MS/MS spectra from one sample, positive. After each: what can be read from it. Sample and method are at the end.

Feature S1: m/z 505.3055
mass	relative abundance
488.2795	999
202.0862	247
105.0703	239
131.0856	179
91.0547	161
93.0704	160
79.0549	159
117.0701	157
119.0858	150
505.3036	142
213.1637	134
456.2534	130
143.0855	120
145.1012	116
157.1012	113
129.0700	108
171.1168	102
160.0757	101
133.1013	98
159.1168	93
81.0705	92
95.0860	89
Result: Tentative composition C31H41N2O4+. RT = 592 s.
Peak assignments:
- 79.0549 = C6H7+
- 81.0705 = C6H9+
- 91.0547 = C7H7+
- 93.0704 = C7H9+
- 95.0860 = C7H11+
- 105.0703 = C8H9+
- 117.0701 = C9H9+
- 119.0858 = C9H11+
- 129.0700 = C10H9+
- 131.0856 = C10H11+
- 133.1013 = C10H13+
- 143.0855 = C11H11+
- 145.1012 = C11H13+
- 157.1012 = C12H13+
- 159.1168 = C12H15+
- 160.0757 = C10H10NO+
- 171.1168 = C13H15+
- 202.0862 = C12H12NO2+
- 213.1637 = C16H21+
- 456.2534 = C30H34NO3+ (loss of CH7NO)
- 488.2795 = C31H38NO4+ (loss of NH3)
- 505.3036 = C31H41N2O4+ (precursor)

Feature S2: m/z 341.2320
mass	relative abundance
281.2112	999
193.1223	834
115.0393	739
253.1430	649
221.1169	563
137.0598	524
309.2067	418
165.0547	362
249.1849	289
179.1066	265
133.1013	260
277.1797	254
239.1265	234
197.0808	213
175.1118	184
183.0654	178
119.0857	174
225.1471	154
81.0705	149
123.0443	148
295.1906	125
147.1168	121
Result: C19H33O5+; most likely C19H32O5 as [M+H]+. No structure assigned. RT = 637 s.
Peak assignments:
- 81.0705 = C6H9+
- 115.0393 = C5H7O3+
- 119.0857 = C9H11+
- 123.0443 = C7H7O2+
- 133.1013 = C10H13+
- 137.0598 = C8H9O2+
- 147.1168 = C11H15+ (loss of C8H18O5)
- 165.0547 = C9H9O3+ (loss of C10H24O2)
- 175.1118 = C12H15O+ (loss of C7H18O4)
- 179.1066 = C11H15O2+ (loss of C8H18O3)
- 183.0654 = C9H11O4+ (loss of C10H22O)
- 193.1223 = C12H17O2+ (loss of C7H16O3)
- 197.0808 = C10H13O4+ (loss of C9H20O)
- 249.1849 = C16H25O2+ (loss of C3H8O3)
- 253.1430 = C14H21O4+ (loss of C5H12O)
- 277.1797 = C17H25O3+ (loss of C2H8O2)
- 281.2112 = C17H29O3+ (loss of C2H4O2)
- 295.1906 = C17H27O4+ (loss of C2H6O)
- 309.2067 = C18H29O4+ (loss of CH4O)

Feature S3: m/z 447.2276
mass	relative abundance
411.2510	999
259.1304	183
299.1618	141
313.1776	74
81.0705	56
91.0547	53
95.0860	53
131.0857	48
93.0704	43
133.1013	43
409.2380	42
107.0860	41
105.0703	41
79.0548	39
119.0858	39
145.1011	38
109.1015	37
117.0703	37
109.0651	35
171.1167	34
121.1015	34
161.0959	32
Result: Losses from the precursor: HCl to 411.2510. Low-mass fragments fit 95.0860 C7H11+, 91.0547 C7H7+. No confident formula. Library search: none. RT = 645 s

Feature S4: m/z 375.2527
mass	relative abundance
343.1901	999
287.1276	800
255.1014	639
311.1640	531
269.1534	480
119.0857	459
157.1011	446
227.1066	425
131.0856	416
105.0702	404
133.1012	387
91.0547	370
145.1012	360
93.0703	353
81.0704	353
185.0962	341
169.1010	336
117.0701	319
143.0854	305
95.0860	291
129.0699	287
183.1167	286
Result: C23H35O4+; most likely C23H34O4 as [M+H]+. No structure assigned. RT = 616 s.
Chance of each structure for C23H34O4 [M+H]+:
- Digitoxigenin, CC12CCC(O)CC1CCC1C2CCC2(C)C(C3=CC(=O)OC3)CCC12O, p=0.32
- Rostafuroxin, CC12CCC(O)CC1CCC1C2CCC2(C)C(O)(c3ccoc3)CCC12O, p=0.16
- other, p=0.52
Peak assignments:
- 81.0704 = C6H9+
- 91.0547 = C7H7+
- 93.0703 = C7H9+
- 95.0860 = C7H11+
- 105.0702 = C8H9+
- 117.0701 = C9H9+
- 119.0857 = C9H11+
- 129.0699 = C10H9+
- 131.0856 = C10H11+
- 133.1012 = C10H13+
- 143.0854 = C11H11+
- 145.1012 = C11H13+
- 157.1011 = C12H13+
- 169.1010 = C13H13+
- 183.1167 = C14H15+ (loss of C9H20O4)
- 185.0962 = C13H13O+ (loss of C10H22O3)

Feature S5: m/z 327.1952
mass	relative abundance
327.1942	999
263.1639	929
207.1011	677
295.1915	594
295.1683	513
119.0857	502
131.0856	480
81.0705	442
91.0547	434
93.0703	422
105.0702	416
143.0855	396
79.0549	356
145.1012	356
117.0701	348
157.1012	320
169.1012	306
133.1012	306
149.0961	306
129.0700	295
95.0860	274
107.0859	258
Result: Tentative composition C21H27O3+. RT = 633 s.
Peak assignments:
- 79.0549 = C6H7+
- 81.0705 = C6H9+
- 91.0547 = C7H7+
- 93.0703 = C7H9+
- 95.0860 = C7H11+
- 105.0702 = C8H9+
- 107.0859 = C8H11+
- 117.0701 = C9H9+
- 119.0857 = C9H11+
- 129.0700 = C10H9+ (loss of C11H18O3)
- 131.0856 = C10H11+ (loss of C11H16O3)
- 133.1012 = C10H13+ (loss of C11H14O3)
- 143.0855 = C11H11+ (loss of C10H16O3)
- 145.1012 = C11H13+ (loss of C10H14O3)
- 149.0961 = C10H13O+ (loss of C11H14O2)
- 157.1012 = C12H13+ (loss of C9H14O3)
- 169.1012 = C13H13+ (loss of C8H14O3)
- 207.1011 = C12H15O3+ (loss of C9H12)
- 263.1639 = C16H23O3+ (loss of C5H4)
- 327.1942 = C21H27O3+ (precursor)

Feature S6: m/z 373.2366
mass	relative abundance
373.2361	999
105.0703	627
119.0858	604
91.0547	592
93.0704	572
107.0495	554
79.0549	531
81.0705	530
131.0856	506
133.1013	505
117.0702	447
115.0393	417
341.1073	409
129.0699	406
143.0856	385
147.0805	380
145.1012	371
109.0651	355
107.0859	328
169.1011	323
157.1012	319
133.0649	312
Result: C23H33O4+; most likely C23H32O4 as [M+H]+. No structure assigned. RT = 617 s.
Chance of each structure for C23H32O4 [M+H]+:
- Prorenoate, CC12CCC(=O)C=C1C1CC1C1C2CCC2(C)C1CCC2(O)CCC(=O)O, p=0.16
- CCC=CCC(O)C=CC=CCC=CC=CC(C=O)CC=CCCOC=O, p=0.06
- other, p=0.78
Peak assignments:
- 79.0549 = C6H7+
- 81.0705 = C6H9+
- 91.0547 = C7H7+
- 93.0704 = C7H9+
- 105.0703 = C8H9+
- 107.0495 = C7H7O+
- 107.0859 = C8H11+
- 109.0651 = C7H9O+
- 115.0393 = C5H7O3+
- 117.0702 = C9H9+
- 119.0858 = C9H11+
- 129.0699 = C10H9+
- 131.0856 = C10H11+
- 133.0649 = C9H9O+
- 133.1013 = C10H13+
- 143.0856 = C11H11+
- 145.1012 = C11H13+
- 147.0805 = C10H11O+
- 157.1012 = C12H13+
- 169.1011 = C13H13+
- 373.2361 = C23H33O4+ (precursor)

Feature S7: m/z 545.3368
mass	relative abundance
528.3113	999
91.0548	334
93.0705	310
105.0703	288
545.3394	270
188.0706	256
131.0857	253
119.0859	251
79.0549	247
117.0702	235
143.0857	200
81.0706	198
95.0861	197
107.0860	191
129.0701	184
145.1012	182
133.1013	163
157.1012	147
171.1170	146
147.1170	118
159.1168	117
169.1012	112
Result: Tentative composition C34H45N2O4+. RT = 609 s.
Peak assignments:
- 79.0549 = C6H7+
- 81.0706 = C6H9+
- 91.0548 = C7H7+
- 93.0705 = C7H9+
- 95.0861 = C7H11+
- 105.0703 = C8H9+
- 107.0860 = C8H11+
- 117.0702 = C9H9+
- 119.0859 = C9H11+
- 129.0701 = C10H9+
- 131.0857 = C10H11+
- 133.1013 = C10H13+
- 143.0857 = C11H11+
- 145.1012 = C11H13+
- 147.1170 = C11H15+
- 157.1012 = C12H13+
- 159.1168 = C12H15+
- 169.1012 = C13H13+
- 171.1170 = C13H15+
- 188.0706 = C11H10NO2+
- 528.3113 = C34H42NO4+ (loss of NH3)
- 545.3394 = C34H45N2O4+ (precursor)

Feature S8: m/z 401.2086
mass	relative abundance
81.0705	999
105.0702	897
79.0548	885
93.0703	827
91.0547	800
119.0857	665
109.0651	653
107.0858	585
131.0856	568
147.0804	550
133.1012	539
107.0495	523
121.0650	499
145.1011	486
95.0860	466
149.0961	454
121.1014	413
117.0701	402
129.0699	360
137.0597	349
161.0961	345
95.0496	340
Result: Low-mass fragments fit 149.0961 C10H13O+, 145.1011 C11H13+, 133.1012 C10H13+, 131.0856 C10H11+, 129.0699 C10H9+, 121.1014 C9H13+, 121.0650 C8H9O+, 119.0857 C9H11+, 117.0701 C9H9+, 109.0651 C7H9O+, 107.0858 C8H11+, 107.0495 C7H7O+, 105.0702 C8H9+, 95.0860 C7H11+, 95.0496 C6H7O+, 93.0703 C7H9+, 91.0547 C7H7+. Possible markers: 91.0547 (benzyl or tropylium). No confident formula. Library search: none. RT = 599 s

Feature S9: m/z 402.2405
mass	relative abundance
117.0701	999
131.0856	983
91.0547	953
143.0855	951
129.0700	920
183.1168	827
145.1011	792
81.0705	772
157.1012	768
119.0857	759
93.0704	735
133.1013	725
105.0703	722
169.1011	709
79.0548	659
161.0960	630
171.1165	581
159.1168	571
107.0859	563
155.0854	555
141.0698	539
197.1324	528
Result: Tentative composition C21H37ClNO4+. RT = 606 s.
Peak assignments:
- 79.0548 = C6H7+
- 81.0705 = C6H9+
- 91.0547 = C7H7+
- 93.0704 = C7H9+
- 105.0703 = C8H9+
- 107.0859 = C8H11+
- 117.0701 = C9H9+
- 119.0857 = C9H11+
- 129.0700 = C10H9+
- 131.0856 = C10H11+
- 133.1013 = C10H13+
- 141.0698 = C11H9+
- 143.0855 = C11H11+
- 145.1011 = C11H13+
- 155.0854 = C12H11+
- 157.1012 = C12H13+
- 159.1168 = C12H15+
- 161.0960 = C11H13O+
- 169.1011 = C13H13+
- 171.1165 = C13H15+
- 183.1168 = C14H15+
- 197.1324 = C15H17+

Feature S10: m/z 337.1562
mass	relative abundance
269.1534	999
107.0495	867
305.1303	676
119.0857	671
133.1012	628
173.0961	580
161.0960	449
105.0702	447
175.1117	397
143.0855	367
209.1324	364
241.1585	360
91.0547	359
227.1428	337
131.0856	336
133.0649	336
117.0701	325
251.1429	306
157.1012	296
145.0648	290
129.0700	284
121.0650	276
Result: Losses from the precursor: CH4O to 305.1303. Low-mass fragments fit 157.1012 C12H13+, 143.0855 C11H11+, 133.1012 C10H13+, 131.0856 C10H11+, 129.0700 C10H9+, 121.0650 C8H9O+, 119.0857 C9H11+, 117.0701 C9H9+, 107.0495 C7H7O+, 105.0702 C8H9+, 91.0547 C7H7+. Possible markers: 91.0547 (benzyl or tropylium). Tentative formulas, best first: C18H26O4P+ (100% of fragment height). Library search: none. RT = 618 s

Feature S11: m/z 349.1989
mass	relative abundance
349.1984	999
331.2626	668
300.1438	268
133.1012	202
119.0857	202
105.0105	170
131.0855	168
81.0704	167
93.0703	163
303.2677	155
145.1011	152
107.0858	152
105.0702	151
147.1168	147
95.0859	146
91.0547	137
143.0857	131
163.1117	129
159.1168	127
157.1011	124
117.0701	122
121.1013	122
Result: Tentative composition C18H30NaO5+. This ion alone may not settle the call. RT = 604 s.
Peak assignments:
- 81.0704 = C6H9+
- 91.0547 = C7H7+
- 93.0703 = C7H9+
- 95.0859 = C7H11+
- 105.0702 = C8H9+
- 107.0858 = C8H11+
- 117.0701 = C9H9+
- 119.0857 = C9H11+
- 121.1013 = C9H13+
- 131.0855 = C10H11+
- 133.1012 = C10H13+
- 143.0857 = C11H11+
- 145.1011 = C11H13+
- 147.1168 = C11H15+
- 157.1011 = C12H13+ (loss of C6H17NaO5)
- 159.1168 = C12H15+ (loss of C6H15NaO5)
- 163.1117 = C11H15O+ (loss of C7H15NaO4)
- 349.1984 = C18H30NaO5+ (precursor)

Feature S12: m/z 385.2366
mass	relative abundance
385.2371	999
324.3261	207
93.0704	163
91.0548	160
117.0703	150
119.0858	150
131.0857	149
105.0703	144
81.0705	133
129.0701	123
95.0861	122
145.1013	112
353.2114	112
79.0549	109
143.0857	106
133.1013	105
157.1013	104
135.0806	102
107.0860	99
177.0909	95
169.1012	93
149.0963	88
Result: Composition C24H33O4+; not identified further. RT = 642 s.
Chance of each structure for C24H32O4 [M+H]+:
- Etynodiol diacetate, C#CC1(OC(C)=O)CCC2C3CCC4=CC(OC(C)=O)CCC4C3CCC21C, p=0.16
- other, p=0.84
Peak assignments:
- 79.0549 = C6H7+
- 81.0705 = C6H9+
- 91.0548 = C7H7+
- 93.0704 = C7H9+
- 95.0861 = C7H11+
- 105.0703 = C8H9+
- 107.0860 = C8H11+
- 117.0703 = C9H9+
- 119.0858 = C9H11+
- 129.0701 = C10H9+
- 131.0857 = C10H11+
- 133.1013 = C10H13+
- 135.0806 = C9H11O+
- 143.0857 = C11H11+
- 145.1013 = C11H13+
- 149.0963 = C10H13O+
- 157.1013 = C12H13+
- 169.1012 = C13H13+
- 177.0909 = C11H13O2+
- 353.2114 = C23H29O3+ (loss of CH4O)
- 385.2371 = C24H33O4+ (precursor)

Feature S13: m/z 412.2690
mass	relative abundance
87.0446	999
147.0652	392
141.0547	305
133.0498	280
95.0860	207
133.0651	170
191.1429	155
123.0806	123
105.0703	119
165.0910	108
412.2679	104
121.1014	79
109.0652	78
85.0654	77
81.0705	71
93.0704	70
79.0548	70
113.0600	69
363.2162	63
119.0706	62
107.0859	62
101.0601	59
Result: C22H38NO6+; most likely C22H34O6 as [M+NH4]+. No structure assigned. RT = 635 s.
Peak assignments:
- 79.0548 = C6H7+
- 81.0705 = C6H9+
- 85.0654 = C5H9O+
- 87.0446 = C4H7O2+
- 93.0704 = C7H9+
- 95.0860 = C7H11+
- 101.0601 = C5H9O2+
- 105.0703 = C8H9+
- 107.0859 = C8H11+
- 109.0652 = C7H9O+
- 113.0600 = C6H9O2+
- 119.0706 = C5H11O3+
- 121.1014 = C9H13+
- 123.0806 = C8H11O+
- 133.0498 = C5H9O4+
- 133.0651 = C9H9O+
- 141.0547 = C7H9O3+
- 147.0652 = C6H11O4+
- 165.0910 = C10H13O2+
- 191.1429 = C13H19O+
- 363.2162 = C21H31O5+ (loss of CH7NO)
- 412.2679 = C22H38NO6+ (precursor)

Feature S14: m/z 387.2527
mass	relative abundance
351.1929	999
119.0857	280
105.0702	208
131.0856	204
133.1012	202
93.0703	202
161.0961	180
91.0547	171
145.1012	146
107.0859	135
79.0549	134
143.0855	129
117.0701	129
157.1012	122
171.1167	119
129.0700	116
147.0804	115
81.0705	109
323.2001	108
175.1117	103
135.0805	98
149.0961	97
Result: Composition C24H35O4+; not identified further. RT = 632 s.
Peak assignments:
- 79.0549 = C6H7+
- 81.0705 = C6H9+
- 91.0547 = C7H7+
- 93.0703 = C7H9+
- 105.0702 = C8H9+
- 107.0859 = C8H11+
- 117.0701 = C9H9+
- 119.0857 = C9H11+
- 129.0700 = C10H9+
- 131.0856 = C10H11+
- 133.1012 = C10H13+
- 135.0805 = C9H11O+
- 143.0855 = C11H11+
- 145.1012 = C11H13+
- 147.0804 = C10H11O+
- 149.0961 = C10H13O+
- 157.1012 = C12H13+
- 161.0961 = C11H13O+
- 171.1167 = C13H15+
- 175.1117 = C12H15O+
- 323.2001 = C22H27O2+ (loss of C2H8O2)

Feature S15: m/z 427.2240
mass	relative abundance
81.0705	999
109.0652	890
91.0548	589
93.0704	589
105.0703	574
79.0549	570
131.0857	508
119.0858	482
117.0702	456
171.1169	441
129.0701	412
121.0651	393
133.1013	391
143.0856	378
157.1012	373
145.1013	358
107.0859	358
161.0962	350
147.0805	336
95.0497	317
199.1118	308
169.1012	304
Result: Low-mass fragments fit 171.1169 C13H15+, 169.1012 C13H13+, 157.1012 C12H13+, 145.1013 C11H13+, 143.0856 C11H11+, 133.1013 C10H13+, 131.0857 C10H11+, 129.0701 C10H9+, 121.0651 C8H9O+, 119.0858 C9H11+, 117.0702 C9H9+, 109.0652 C7H9O+, 107.0859 C8H11+, 105.0703 C8H9+, 95.0497 C6H7O+, 93.0704 C7H9+, 91.0548 C7H7+. Possible markers: 91.0548 (benzyl or tropylium). No confident formula. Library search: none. RT = 608 s

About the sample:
Organism listed for the study: Lingulodinium
Acquired on: Q Exactive
Preparation in this study: PPL solid-phase extraction of seawater DOM and sea spray aerosol samples; untargeted LC-MS/MS on a Q Exactive in positive mode.
Material: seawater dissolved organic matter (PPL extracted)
Method: positive mode
Setting: coastal pier, red tide bloom
Data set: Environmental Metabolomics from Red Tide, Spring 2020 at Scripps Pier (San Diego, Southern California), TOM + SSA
